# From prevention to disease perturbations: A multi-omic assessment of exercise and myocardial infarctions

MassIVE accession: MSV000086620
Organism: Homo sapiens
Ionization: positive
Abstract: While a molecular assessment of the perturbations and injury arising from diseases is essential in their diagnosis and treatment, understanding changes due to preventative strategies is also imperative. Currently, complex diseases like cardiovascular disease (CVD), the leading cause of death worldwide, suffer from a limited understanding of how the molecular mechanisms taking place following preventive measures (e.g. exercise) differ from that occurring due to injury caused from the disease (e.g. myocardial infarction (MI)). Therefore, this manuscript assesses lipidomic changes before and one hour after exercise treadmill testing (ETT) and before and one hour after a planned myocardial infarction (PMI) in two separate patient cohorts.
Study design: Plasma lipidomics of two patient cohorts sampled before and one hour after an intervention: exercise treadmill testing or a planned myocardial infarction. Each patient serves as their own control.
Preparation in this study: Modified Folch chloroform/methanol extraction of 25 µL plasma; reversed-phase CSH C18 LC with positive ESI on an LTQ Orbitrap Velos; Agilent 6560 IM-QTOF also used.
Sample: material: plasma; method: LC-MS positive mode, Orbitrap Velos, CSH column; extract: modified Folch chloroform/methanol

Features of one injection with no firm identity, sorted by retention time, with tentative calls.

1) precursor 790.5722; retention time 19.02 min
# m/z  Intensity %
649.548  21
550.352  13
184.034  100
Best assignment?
Best ion formula, uncertain: C46H81NO7P+. Much of the strong signal is not assigned to this ion.

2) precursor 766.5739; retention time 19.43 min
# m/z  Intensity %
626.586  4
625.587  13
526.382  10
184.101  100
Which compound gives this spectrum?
Composition C44H81NO7P+; not identified further. Likely class: Glycerophospholipids. A better scan would help confirm this.
Annotated peaks: 626.586: C42H76NO2+

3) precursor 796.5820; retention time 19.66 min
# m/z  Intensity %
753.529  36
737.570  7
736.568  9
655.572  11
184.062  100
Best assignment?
Best ion formula, uncertain: C45H83NO8P+.

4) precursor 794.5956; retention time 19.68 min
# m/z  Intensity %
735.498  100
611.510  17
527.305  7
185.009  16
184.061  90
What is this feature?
Best ion formula, uncertain: C46H83NO7P+. What was isolated is the M+2 isotope of that ion.

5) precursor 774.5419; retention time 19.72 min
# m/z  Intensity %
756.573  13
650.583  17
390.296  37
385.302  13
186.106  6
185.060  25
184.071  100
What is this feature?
Best ion formula, uncertain: C45H77NO7P+.

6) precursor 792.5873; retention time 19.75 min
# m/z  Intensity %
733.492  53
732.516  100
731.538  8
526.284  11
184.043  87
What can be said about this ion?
Best ion formula, uncertain: C46H83NO7P+. Much of the strong signal is not assigned to this ion.

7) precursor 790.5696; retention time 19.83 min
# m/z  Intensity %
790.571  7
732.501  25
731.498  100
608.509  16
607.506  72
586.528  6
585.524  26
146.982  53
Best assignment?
C44H82NNaO7P+; most likely C44H82NO7P as [M+Na]+. No structure assigned. Likely class: Glycerophospholipids.
Annotated peaks: 146.982: C2H5NaO4P+; 585.524: C39H69O3+; 731.498: C41H73NaO7P+ (loss of C3H9N); 790.571: C44H82NNaO7P+ precursor

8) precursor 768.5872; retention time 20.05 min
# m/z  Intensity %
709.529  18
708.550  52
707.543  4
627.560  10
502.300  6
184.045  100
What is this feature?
Best ion formula, uncertain: C44H83NO7P+. A better scan would help confirm this.

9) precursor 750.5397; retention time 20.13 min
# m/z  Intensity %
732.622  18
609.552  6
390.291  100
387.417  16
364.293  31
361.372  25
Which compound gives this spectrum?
Best ion formula, uncertain: C43H77NO7P+. Likely class: Glycerophospholipids. A better scan would help confirm this.

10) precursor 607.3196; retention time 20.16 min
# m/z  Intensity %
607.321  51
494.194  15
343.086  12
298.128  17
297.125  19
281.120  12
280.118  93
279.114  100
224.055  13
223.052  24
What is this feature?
Best ion formula, uncertain: C33H51O6P2+. What was isolated is the M+2 isotope of that ion.

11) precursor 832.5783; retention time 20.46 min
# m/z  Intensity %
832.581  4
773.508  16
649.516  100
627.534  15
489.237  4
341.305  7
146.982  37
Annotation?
A weak lead: PC 38:4, C46H84NO8P, [M+Na]+.
Annotated peaks: 146.982: C2H5NaO4P+; 341.305: C21H41O3+; 489.237: C25H39NaO6P+; 773.508: C43H75NaO8P+ (loss of C3H9N); 832.581: C46H84NNaO8P+ precursor

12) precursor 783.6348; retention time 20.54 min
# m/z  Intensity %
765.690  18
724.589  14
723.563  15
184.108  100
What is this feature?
Composition C45H88N2O6P+; not identified further. A better scan would help confirm this.

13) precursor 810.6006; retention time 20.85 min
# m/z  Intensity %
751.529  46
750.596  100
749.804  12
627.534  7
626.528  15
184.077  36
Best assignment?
Best ion formula, uncertain: C46H85NO8P+. A better scan would help confirm this.

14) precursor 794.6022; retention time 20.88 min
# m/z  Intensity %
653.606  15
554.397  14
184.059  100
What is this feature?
Best ion formula, uncertain: C46H85NO7P+. A better scan would help confirm this.

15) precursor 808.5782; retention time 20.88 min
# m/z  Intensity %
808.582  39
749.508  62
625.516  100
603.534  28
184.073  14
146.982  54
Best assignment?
Best ion formula, uncertain: C44H84NNaO8P+. Likely class: Glycerophospholipids.
Annotated peaks: 146.982: C2H5NaO4P+; 603.534: C39H71O4+; 749.508: C41H75NaO8P+ (loss of C3H9N); 808.582: C44H84NNaO8P+ precursor

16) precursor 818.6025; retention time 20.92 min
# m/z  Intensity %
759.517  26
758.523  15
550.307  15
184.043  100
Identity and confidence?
Best ion formula, uncertain: C48H85NO7P+. A better scan would help confirm this.
Annotated peaks: 550.307: C30H47O7P+•; 758.523: C45H75O7P+•

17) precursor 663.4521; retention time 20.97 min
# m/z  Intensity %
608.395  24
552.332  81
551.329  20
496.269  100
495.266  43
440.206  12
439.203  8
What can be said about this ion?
Likely Tris(2,4-di-tert-butylphenyl)phosphate, CC(C)(C)c1ccc(OP(=O)(Oc2ccc(C(C)(C)C)cc2C(C)(C)C)Oc2ccc(C(C)(C)C)cc2C(C)(C)C)c(C(C)(C)C)c1 (C42H63O4P, [M+H]+).

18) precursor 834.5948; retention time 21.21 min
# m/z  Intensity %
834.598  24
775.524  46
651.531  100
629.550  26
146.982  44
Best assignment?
Best ion formula, uncertain: C46H86NNaO8P+. Likely class: Glycerophospholipids.
Annotated peaks: 146.982: C2H5NaO4P+; 629.550: C41H73O4+; 775.524: C43H77NaO8P+ (loss of C3H9N); 834.598: C46H86NNaO8P+ precursor

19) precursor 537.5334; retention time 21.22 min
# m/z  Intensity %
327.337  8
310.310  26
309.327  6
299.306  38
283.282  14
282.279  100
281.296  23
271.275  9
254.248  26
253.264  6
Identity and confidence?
[M+H]+ of C34H68N2O2; a weak lead is N-[2-(hexadecanoylamino)ethyl]hexadecanamide, CCCCCCCCCCCCCCCC(=O)NCCNC(=O)CCCCCCCCCCCCCCC or something close to it. Likely class: Fatty Acyls.
Possible structures for C34H68N2O2 [M+H]+ (probability): 56% N-[2-(hexadecanoylamino)ethyl]hexadecanamide, CCCCCCCCCCCCCCCC(=O)NCCNC(=O)CCCCCCCCCCCCCCC; 4% CCCCCCCCCCCCCCCCCC(=O)NCCNC(=O)CCCCCCCCCCCCC (in silico); 40% none of these
Annotated peaks: 253.264: C16H33N2+; 254.248: C16H32NO+; 271.275: C16H35N2O+; 281.296: C18H37N2+; 282.279: C18H36NO+; 299.306: C18H39N2O+; 309.327: C20H41N2+; 310.310: C20H40NO+; 327.337: C20H43N2O+

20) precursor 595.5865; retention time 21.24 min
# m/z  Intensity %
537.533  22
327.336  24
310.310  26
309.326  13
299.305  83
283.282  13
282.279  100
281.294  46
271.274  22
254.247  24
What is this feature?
Formula candidates: C36H75N4O2+ 0.29. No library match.

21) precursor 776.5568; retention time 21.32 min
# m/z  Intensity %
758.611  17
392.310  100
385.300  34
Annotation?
Composition C45H79NO7P+; not identified further. A better scan would help confirm this.

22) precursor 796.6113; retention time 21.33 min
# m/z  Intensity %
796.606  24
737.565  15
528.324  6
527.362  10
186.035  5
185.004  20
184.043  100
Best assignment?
Best ion formula, uncertain: C46H85NO7P+. What was isolated is the M+2 isotope of that ion.

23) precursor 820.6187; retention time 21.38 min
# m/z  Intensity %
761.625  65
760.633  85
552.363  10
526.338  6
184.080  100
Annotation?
Best ion formula, uncertain: C48H87NO7P+.

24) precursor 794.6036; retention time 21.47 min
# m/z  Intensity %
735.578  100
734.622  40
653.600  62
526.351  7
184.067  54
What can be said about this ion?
Composition C46H85NO7P+; not identified further. A better scan would help confirm this. Much of the strong signal is not assigned to this ion.

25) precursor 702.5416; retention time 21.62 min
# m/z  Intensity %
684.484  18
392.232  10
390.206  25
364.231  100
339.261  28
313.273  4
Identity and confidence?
Best ion formula, uncertain: C39H77NO7P+. Likely class: Glycerophospholipids. A better scan would help confirm this.
Annotated peaks: 313.273: C19H37O3+

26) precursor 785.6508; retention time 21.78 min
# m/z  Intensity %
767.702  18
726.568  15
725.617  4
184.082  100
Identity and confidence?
Best ion formula, uncertain: C45H90N2O6P+.

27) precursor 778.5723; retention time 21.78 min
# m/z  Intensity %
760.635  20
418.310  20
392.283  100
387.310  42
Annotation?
Best ion formula, uncertain: C45H81NO7P+. Likely class: Glycerophospholipids. A better scan would help confirm this.
Annotated peaks: 418.310: C29H40NO+

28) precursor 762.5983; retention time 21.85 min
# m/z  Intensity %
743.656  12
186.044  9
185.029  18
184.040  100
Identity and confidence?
A weak lead: PC 34:0, C42H84NO8P, [M+H]+. A better scan would help confirm this.
Annotated peaks: 184.040: C11H6NO2+

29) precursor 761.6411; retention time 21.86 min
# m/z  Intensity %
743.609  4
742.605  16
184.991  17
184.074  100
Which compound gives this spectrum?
A weak lead: SM 38:1;O2, C43H87N2O6P, [M+H]+. What was isolated is the M+2 isotope of that ion.

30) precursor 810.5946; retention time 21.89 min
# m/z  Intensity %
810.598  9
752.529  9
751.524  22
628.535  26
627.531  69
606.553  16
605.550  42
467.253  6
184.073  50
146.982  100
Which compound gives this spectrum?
Composition C44H86NNaO8P+; not identified further. A better scan would help confirm this.
Annotated peaks: 146.982: C2H5NaO4P+; 467.253: C23H41NaO6P+; 605.550: C39H73O4+; 627.531: C39H72NaO4+; 751.524: C41H77NaO8P+ (loss of C3H9N); 810.598: C44H86NNaO8P+ precursor

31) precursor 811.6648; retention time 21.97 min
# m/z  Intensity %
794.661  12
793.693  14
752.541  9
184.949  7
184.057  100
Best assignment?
Best ion formula, uncertain: C47H92N2O6P+. A better scan would help confirm this. Much of the strong signal is not assigned to this ion.

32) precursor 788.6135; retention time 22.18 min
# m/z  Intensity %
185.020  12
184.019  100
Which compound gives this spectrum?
Best ion formula, uncertain: C44H87NO8P+. Much of the strong signal is not assigned to this ion.

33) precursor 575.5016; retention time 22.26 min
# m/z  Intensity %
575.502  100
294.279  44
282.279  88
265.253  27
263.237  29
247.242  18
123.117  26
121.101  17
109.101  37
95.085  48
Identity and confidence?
Best ion formula, uncertain: C37H67O4+. A better scan would help confirm this.
Annotated peaks: 95.085: C7H11+; 109.101: C8H13+; 121.101: C9H13+; 123.117: C9H15+; 247.242: C18H31+; 263.237: C18H31O+; 265.253: C18H33O+; 575.502: C37H67O4+ precursor

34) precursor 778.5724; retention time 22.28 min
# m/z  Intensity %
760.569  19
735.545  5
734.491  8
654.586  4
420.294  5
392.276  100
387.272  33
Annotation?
Best ion formula, uncertain: C45H81NO7P+. A better scan would help confirm this.
